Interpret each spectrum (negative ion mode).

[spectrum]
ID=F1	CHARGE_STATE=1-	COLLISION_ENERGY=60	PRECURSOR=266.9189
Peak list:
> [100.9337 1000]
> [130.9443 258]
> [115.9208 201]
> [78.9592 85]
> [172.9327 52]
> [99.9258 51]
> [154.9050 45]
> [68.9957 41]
Reads as inorganic or metal-containing ion. (p = 0.80). tR 521 s.

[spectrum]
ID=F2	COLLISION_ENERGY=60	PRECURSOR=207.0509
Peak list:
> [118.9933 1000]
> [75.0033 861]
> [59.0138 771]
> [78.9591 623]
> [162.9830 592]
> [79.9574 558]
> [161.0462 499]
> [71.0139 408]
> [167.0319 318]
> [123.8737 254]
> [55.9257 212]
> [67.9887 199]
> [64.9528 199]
Composition C7H11O7-; not identified further. Much of the strong signal is not assigned to this ion. tR 526 s.

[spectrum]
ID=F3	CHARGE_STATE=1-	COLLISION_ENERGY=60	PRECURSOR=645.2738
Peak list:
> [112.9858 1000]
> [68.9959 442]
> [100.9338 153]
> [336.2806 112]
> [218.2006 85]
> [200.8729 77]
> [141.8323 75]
Best ion formula, uncertain: C28H46NaO15-. This ion alone may not settle the call. (p = 0.74). tR 526 s.
Peaks:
- 68.9959: CH2NaO2-
- 112.9858: C2H2NaO4-

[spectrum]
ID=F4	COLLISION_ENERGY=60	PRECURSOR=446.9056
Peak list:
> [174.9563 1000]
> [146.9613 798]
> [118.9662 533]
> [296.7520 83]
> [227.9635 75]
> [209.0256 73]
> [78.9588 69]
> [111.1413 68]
Reads as inorganic or metal-containing ion. (p = 0.80). tR 527 s.

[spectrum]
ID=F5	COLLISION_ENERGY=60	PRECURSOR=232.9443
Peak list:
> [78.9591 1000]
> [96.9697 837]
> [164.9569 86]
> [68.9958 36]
Reads as inorganic or metal-containing ion. (p = 0.80). tR 529 s.

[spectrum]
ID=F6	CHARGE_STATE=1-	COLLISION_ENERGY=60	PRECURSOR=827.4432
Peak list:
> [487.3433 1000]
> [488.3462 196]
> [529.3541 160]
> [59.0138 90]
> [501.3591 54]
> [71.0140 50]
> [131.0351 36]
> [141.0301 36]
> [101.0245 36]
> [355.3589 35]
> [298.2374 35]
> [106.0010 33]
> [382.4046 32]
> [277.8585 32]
Likely formula C41H66O14 ([M+HCOO]-, ion C42H67O16-). Class: Prenol lipids. (p = 0.96). tR 529 s.
Candidates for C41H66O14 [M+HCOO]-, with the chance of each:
- CC1(C)CCC2(C(=O)OC3OC(CO)C(O)C(O)C3OC3OCC(O)C(O)C3O)CCC3(C)C(=CCC4C5(C)CC(O)C(O)C(C)(CO)C5CCC43C)C2C1, p=0.06
- CC1CCC2(C(=O)OC3OC(CO)C(O)C(O)C3OC3OCC(O)C(O)C3O)CCC3(C)C(=CCC4C5(C)CC(O)C(O)C(C)(CO)C5CCC43C)C2C1C, p=0.04
- something else, p=0.90
Peaks:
- 59.0138: C2H3O2-
- 71.0140: C3H3O2-
- 487.3433: C30H47O5-
- 501.3591: C31H49O5-
- 529.3541: C32H49O6-

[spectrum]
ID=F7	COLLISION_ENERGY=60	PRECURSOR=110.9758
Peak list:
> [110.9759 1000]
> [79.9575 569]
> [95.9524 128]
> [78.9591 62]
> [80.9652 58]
[M-H]- of CH4O4S, probably Methyl bisulfate, COS(=O)(=O)O. Class: Organic sulfuric acids and derivatives. (p = 0.81). tR 532 s.
Candidates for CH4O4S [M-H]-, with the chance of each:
- Methyl bisulfate, COS(=O)(=O)O, p=0.81
- something else, p=0.19
Peaks:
- 80.9652: HO3S- (loss of CH2O)
- 110.9759: CH3O4S- precursor

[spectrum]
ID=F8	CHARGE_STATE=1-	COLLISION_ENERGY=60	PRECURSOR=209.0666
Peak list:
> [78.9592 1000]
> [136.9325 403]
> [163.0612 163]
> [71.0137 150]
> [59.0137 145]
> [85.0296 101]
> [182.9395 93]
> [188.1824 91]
Composition C7H13O7-; not identified further. Much of the strong signal is not assigned to this ion. tR 533 s.

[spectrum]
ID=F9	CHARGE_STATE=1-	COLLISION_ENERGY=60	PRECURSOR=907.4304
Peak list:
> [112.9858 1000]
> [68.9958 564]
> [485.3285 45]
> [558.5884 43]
Best ion formula, uncertain: C44H68NaO18-. This ion alone may not settle the call. (p = 0.65). tR 536 s.
Peaks:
- 68.9958: CH2NaO2-
- 112.9858: C2H2NaO4-
- 485.3285: C30H45O5-

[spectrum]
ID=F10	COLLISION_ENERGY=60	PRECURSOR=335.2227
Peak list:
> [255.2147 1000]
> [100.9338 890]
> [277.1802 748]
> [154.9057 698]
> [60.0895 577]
Composition C20H31O4-; not identified further. Much of the strong signal is not assigned to this ion. tR 538 s.

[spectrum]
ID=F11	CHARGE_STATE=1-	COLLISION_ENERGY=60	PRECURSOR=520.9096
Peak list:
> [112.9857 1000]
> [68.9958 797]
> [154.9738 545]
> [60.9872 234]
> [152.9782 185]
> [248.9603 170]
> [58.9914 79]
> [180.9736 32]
Reads as inorganic or metal-containing ion. (p = 0.80). tR 540 s.

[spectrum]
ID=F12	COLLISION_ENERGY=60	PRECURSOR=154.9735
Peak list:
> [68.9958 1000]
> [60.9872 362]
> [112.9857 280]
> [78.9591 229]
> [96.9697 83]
Reads as inorganic or metal-containing ion. (p = 0.80). tR 542 s.

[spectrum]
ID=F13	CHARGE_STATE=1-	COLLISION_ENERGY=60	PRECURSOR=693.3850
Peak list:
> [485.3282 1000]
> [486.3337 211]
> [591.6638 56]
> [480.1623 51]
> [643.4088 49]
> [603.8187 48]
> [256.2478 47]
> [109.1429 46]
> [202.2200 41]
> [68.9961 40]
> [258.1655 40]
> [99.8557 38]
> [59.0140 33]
Likely formula C36H56O10 ([M+HCOO]-, ion C37H57O12-). Class: Prenol lipids. This scan alone may not settle the call. (p = 0.91). tR 543 s.
Candidates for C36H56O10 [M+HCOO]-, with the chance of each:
- CC1=C2C3=CCC4C5(C)CC(O)C(O)C(C)(CO)C5CCC4(C)C3(C)CCC2(C(=O)OC2OC(CO)C(O)C(O)C2O)CCC1C, p=0.07
- CC1(C)CCC2(C(=O)OC3OC(CO)C(O)C(O)C3O)CCC3(C)C(=CCC4C5(C)C(=O)CC(O)C(C)(CO)C5CCC43C)C2C1, p=0.05
- CC1CCC2(C(=O)OC3OC(CO)C(O)C(O)C3O)CCC3(C)C(=CCC4C5(C)CC(O)C(=O)C(C)(C)C5CCC43C)C2C1(C)O, p=0.05
- something else, p=0.83
Peaks:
- 485.3282: C30H45O5-

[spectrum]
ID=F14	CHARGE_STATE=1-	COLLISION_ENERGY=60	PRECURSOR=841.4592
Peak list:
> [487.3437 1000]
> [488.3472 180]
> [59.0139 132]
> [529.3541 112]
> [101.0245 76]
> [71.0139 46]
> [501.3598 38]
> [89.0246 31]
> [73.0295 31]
[M+HCOO]- of C42H68O14; a weak lead is CC1OC(OC2C(OC(=O)C34CCC(C)(C)CC3C3=CCC5C6(C)CC(O)C(O)C(C)(CO)C6CCC5(C)C3(C)CC4)OC(CO)C(O)C2O)C(O)C(O)C1O or something close to it. Class: Prenol lipids. (p = 0.52). tR 543 s.
Peaks:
- 59.0139: C2H3O2-
- 71.0139: C3H3O2-
- 101.0245: C4H5O3-
- 487.3437: C30H47O5-
- 529.3541: C32H49O6-

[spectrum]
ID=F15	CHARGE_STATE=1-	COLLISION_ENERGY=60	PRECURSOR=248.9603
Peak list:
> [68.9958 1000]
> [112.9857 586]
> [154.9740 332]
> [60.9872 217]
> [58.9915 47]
Reads as inorganic or metal-containing ion. (p = 0.80). tR 544 s.

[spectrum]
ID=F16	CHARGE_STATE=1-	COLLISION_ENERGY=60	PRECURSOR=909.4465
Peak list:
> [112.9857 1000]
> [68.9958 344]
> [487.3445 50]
Best ion formula, uncertain: C44H70NaO18-. This ion alone may not settle the call. (p = 0.85). tR 544 s.
Peaks:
- 68.9958: CH2NaO2-
- 112.9857: C2H2NaO4-
- 487.3445: C30H47O5-

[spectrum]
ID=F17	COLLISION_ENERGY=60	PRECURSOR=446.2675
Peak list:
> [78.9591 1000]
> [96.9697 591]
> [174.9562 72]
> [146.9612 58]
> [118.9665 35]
Tentative formulas, best first: C22H41NO6P-, score 0.89. Top candidate: [M-H]- of C22H42NO6P. Under C22H41NO6P-: fragments: 96.9697 H2O4P-, 78.9591 O3P-. tR 545 s.

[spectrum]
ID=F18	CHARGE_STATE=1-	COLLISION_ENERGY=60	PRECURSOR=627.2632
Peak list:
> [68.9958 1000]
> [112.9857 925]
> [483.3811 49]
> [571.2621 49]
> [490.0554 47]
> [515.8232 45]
Best ion formula, uncertain: C28H44NaO14-. This ion alone may not settle the call. (p = 0.89). tR 545 s.
Peaks:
- 68.9958: CH2NaO2-
- 112.9857: C2H2NaO4-

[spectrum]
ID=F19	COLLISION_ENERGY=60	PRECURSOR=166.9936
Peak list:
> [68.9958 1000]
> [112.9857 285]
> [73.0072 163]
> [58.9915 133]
[M-H]- of C3H2F6O, probably Hexafluoro-2-propanol, OC(C(F)(F)F)C(F)(F)F. (p = 0.72). tR 546 s.
Candidates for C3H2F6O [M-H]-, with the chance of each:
- Hexafluoro-2-propanol, OC(C(F)(F)F)C(F)(F)F, p=0.72
- something else, p=0.28
Peaks:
- 68.9958: CF3- (loss of C2HF3O)

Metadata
Mass spectrometer: Thermo Q Exactive Orbitrap
Preparation in this study: Freeze-dried leaf powder extracted with cold 80% ethanol, sonicated, dried and reconstituted in 50% methanol; UHPLC BEH C18 with water/methanol 0.1% formic acid gradient, Q Exactive Orbitrap, positive and negative modes.
Method: negative mode
Run type: pooled QC
Sample: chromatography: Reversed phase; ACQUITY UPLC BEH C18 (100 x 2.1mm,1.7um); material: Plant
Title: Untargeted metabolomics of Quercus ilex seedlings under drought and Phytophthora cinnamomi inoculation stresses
